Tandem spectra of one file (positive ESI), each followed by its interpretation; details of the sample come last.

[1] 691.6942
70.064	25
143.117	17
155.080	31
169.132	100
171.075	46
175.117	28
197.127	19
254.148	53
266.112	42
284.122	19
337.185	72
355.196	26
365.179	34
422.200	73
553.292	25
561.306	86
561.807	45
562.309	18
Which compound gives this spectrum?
Low-mass fragments fit 70.064 C4H8N+. Possible markers: 70.064 (proline immonium). Formula: undetermined. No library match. tR 195 s.

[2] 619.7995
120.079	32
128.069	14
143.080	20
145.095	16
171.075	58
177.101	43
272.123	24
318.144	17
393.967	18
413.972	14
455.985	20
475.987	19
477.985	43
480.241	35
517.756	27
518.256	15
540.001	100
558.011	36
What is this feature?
Low-mass fragments fit 145.095 C6H13N2O2+. Formula: undetermined. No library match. tR 195 s.

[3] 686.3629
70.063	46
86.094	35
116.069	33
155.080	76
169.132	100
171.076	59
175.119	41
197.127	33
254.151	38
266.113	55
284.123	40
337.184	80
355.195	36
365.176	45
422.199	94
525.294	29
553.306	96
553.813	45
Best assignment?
Low-mass fragments fit 116.069 C5H10NO2+, 86.094 C5H12N+, 70.063 C4H8N+. Possible markers: 86.094 (leucine or isoleucine immonium), 70.063 (proline immonium). Formula: undetermined. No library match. tR 200 s.

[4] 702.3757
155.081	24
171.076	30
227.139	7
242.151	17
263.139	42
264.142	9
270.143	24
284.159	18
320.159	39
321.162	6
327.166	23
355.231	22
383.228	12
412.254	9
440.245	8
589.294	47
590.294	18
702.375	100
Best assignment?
Formula: undetermined. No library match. tR 211 s.

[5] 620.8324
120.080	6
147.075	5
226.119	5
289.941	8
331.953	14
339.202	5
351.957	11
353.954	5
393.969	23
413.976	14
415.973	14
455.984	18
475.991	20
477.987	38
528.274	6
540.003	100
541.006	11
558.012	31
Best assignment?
Likely inorganic or metal-containing ion. tR 227 s.

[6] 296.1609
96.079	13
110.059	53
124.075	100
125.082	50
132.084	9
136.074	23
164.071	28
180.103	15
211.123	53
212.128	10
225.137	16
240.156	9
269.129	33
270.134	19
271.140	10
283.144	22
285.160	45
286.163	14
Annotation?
Tentative formulas, best first: C12H27NO5P+ (score 0.15, explains 64%); C14H22N3O4+ (score 0.11, explains 65%). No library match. tR 246 s.

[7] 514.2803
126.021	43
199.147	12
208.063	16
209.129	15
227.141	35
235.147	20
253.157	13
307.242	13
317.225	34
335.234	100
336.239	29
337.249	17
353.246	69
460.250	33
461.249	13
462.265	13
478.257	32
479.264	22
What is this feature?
[M+H]+ of C26H43NO7S; best candidate, uncertain: 7-oxo-taurodeoxycholate, CC(CCC(=O)NCCS(=O)(=O)O)C1CCC2C3C(=O)CC4CC(O)CCC4(C)C3CC(O)C12C. Class: Steroids and steroid derivatives. tR 249 s.
Candidates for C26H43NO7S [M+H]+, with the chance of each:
- 7-oxo-taurodeoxycholate, CC(CCC(=O)NCCS(=O)(=O)O)C1CCC2C3C(=O)CC4CC(O)CCC4(C)C3CC(O)C12C: 0.68
- not listed: 0.32
Peak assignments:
- 126.021 = C2H8NO3S+
- 199.147 = C15H19+
- 208.063 = C7H14NO4S+
- 227.141 = C16H19O+
- 235.147 = C18H19+
- 253.157 = C18H21O+
- 335.234 = C24H31O+
- 337.249 = C24H33O+
- 460.250 = C26H38NO4S+ (loss of 3 H2O)
- 461.249 = C23H41O7S+ (loss of C3H3N)
- 478.257 = C26H40NO5S+ (loss of 2 H2O)

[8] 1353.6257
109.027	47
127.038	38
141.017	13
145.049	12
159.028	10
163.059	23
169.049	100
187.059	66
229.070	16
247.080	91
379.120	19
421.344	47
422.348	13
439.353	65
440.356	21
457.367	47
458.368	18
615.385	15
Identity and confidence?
Ion formula probably C63H101O31+. Class: Organooxygen compounds. tR 257 s.
Peak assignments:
- 109.027 = C6H5O2+
- 127.038 = C6H7O3+
- 141.017 = C6H5O4+
- 145.049 = C6H9O4+
- 159.028 = C6H7O5+
- 163.059 = C6H11O5+
- 169.049 = C8H9O4+
- 187.059 = C8H11O5+
- 229.070 = C10H13O6+
- 247.080 = C10H15O7+
- 421.344 = C30H45O+
- 439.353 = C30H47O2+
- 457.367 = C30H49O3+

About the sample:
Sample origin: Acinonyx jubatus
Instrument: maXis
Title: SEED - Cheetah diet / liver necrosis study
